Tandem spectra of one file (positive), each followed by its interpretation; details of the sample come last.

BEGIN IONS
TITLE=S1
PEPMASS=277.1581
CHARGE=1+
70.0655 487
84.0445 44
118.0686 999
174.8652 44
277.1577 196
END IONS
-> Ion formula probably C12H25N2O3S+. Confidence 0.69. Retention 126 s.
Chance of each structure for C12H24N2O3S [M+H]+: CNC(CCSC)C(=O)NC(CC(C)C)C(=O)O (in silico), p=0.10 | CCC(C)C(NC(=O)C(CCSC)NC)C(=O)O (in silico), p=0.03 | other, p=0.87
Peak assignments: 277.1577: precursor | 118.0686: C5H12NS+ | 84.0445: C4H6NO+ | 70.0655: C4H8N+

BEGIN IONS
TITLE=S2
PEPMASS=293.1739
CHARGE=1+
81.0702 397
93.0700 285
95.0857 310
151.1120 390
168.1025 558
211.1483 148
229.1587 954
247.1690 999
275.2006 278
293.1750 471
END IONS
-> Ion formula probably C17H25O4+. Confidence 0.80. Retention 242 s.
Peak assignments: 293.1750: precursor | 247.1690: C16H23O2+ | 229.1587: C16H21O+ | 211.1483: C16H19+ | 151.1120: C10H15O+ | 95.0857: C7H11+ | 93.0700: C7H9+ | 81.0702: C6H9+

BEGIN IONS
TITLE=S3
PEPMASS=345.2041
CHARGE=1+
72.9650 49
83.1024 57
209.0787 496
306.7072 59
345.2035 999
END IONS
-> Ion formula probably C19H30NaO4+. Confidence 0.72. Retention 396 s.
Peak assignments: 345.2035: precursor | 209.0787: C9H14NaO4+

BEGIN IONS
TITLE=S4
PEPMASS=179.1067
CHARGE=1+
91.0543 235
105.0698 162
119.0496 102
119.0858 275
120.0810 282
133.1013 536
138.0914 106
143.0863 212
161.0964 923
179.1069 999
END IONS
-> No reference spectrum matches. No formula scored well. Neutral losses: H2O to 161.0964, 2 H2O to 143.0863, CH2O2 to 133.1013, C2H4O2 to 119.0858. Fragments with one fitting formula: 138.0914 C8H12NO+, 133.1013 C10H13+, 120.0810 C8H10N+, 119.0858 C9H11+, 105.0698 C8H9+, 91.0543 C7H7+. Retention 233 s.

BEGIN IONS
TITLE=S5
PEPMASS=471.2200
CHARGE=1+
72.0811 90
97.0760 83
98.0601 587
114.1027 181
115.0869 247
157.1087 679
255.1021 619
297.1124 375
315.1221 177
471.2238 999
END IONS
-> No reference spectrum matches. Tentative formulas, best first: C19H31N6O8+ (score 0.11, explains 94%). Fragments with one fitting formula: 157.1087 C6H13N4O+, 115.0869 C5H11N2O+, 114.1027 C5H12N3+, 98.0601 C5H8NO+, 97.0760 C5H9N2+, 72.0811 C4H10N+. Retention 181 s.

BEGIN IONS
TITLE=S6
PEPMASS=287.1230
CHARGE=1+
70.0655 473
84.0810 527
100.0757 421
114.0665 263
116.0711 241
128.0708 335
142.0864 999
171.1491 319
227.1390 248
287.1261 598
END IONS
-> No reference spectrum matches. Tentative formulas, best first: C12H19N2O6+ (score 0.84, explains 88%). The first would be C12H18N2O6 as [M+H]+. If C12H19N2O6+: fragments: 171.1491 C9H19N2O+, 142.0864 C7H12NO2+, 128.0708 C6H10NO2+, 116.0711 C5H10NO2+, 100.0757 C5H10NO+, 84.0810 C5H10N+, 70.0655 C4H8N+. Retention 27 s.

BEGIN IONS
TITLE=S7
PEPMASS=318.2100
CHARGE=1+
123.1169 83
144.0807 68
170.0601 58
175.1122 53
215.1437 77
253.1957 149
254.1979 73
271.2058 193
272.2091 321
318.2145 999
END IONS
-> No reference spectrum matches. No formula scored well. Fragments with one fitting formula: 123.1169 C9H15+. Retention 285 s.

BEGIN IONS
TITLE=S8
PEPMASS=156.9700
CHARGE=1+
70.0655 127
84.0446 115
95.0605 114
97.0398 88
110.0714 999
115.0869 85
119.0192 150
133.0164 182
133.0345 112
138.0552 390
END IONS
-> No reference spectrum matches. No formula scored well. Retention 18 s.

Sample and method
Organism or sample type: Mus musculus
Mass spectrometer: Q Exactive
Study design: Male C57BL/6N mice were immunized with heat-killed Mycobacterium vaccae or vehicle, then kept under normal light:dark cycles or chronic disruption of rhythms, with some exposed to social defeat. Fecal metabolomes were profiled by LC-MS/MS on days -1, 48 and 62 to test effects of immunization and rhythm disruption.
This injection: material: feces; time: day 62; social defeat: SHC; setting: chronic disruption of rhythms; treatment: heat-killed Mycobacterium vaccae immunization (vs vehicle); latitude and longitude as deposited: 40.10 N, 107.25 W; method: C18 reverse phase, positive mode, Q Exactive; strain: C57BL/6N
Dataset: ONR Primary - Stool
MassIVE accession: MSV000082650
